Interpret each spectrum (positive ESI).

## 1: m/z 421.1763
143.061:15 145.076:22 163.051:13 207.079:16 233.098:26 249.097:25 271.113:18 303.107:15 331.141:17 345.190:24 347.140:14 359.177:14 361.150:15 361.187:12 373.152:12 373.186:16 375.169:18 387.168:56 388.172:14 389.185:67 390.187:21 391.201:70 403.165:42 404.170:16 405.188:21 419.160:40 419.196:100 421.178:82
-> Tentative composition C24H25N2O5+. RT 0.8 min.

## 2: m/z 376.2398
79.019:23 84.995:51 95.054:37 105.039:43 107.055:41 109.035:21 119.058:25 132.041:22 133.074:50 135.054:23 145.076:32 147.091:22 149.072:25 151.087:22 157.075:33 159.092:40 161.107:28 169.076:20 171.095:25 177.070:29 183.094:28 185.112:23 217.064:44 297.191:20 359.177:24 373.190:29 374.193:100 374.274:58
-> By mass alone: 169.076 C11H9N2+, 161.107 C10H13N2+, 151.087 C8H11N2O+, 145.076 C9H9N2+. No formula scored well. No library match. RT 2.0 min.

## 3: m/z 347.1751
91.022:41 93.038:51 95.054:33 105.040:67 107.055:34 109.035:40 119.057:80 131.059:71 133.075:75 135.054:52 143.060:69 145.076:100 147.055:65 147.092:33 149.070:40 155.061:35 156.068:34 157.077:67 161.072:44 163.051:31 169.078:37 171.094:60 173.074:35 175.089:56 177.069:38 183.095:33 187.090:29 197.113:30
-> By mass alone: 145.076 C9H9N2+. No formula scored well. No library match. RT 2.7 min.

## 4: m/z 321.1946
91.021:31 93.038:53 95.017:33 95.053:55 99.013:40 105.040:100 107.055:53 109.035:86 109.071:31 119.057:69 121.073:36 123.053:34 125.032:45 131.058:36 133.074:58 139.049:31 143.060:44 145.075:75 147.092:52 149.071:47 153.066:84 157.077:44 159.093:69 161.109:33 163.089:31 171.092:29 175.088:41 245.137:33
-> No formula scored well. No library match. RT 3.5 min.

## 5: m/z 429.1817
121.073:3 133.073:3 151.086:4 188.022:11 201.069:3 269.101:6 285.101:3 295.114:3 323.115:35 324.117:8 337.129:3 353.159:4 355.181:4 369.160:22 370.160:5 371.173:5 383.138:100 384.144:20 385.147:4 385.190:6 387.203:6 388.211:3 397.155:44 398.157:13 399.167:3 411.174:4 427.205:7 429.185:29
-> Mass differences fit CH4O to 397.155, C2H6O to 383.138, C2H4O2 to 369.160. Tentative formulas, best first: C26H25N2O4+ (score 0.70, explains 47%). If right, neutral C26H24N2O4, [M+H]+. Assuming C26H25N2O4+: assigned ions: 397.155 C25H21N2O3+, 385.190 C25H25N2O2+, 383.138 C24H19N2O3+, 369.160 C24H21N2O2+, 355.181 C24H23N2O+. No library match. RT 3.6 min.

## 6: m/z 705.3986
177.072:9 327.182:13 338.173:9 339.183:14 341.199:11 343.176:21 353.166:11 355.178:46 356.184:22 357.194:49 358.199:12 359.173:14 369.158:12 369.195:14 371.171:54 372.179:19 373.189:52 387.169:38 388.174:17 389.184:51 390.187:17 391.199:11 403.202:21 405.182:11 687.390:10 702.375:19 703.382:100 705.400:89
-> No formula scored well. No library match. RT 5.8 min.

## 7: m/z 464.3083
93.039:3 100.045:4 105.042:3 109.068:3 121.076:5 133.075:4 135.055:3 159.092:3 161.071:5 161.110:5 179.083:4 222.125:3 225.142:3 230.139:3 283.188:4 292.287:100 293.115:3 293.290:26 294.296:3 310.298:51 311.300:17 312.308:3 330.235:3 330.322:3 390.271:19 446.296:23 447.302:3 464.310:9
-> Mass differences fit H2O to 446.296. No formula scored well. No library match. RT 5.8 min.

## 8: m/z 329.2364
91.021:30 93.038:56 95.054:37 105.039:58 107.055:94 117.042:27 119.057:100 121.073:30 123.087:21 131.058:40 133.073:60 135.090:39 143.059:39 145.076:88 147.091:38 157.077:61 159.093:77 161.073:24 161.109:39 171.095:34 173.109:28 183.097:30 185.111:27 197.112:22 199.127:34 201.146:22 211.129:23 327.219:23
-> No formula scored well. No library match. RT 5.9 min.

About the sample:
Species: Lobophytum sp.
Instrument: maXis
Run details: material: soft coral extract
Title: Soft Coral Lobophytum in Sabang Island 2020
Keywords: Soft Coral, Diterpene, Cembranoids
MassIVE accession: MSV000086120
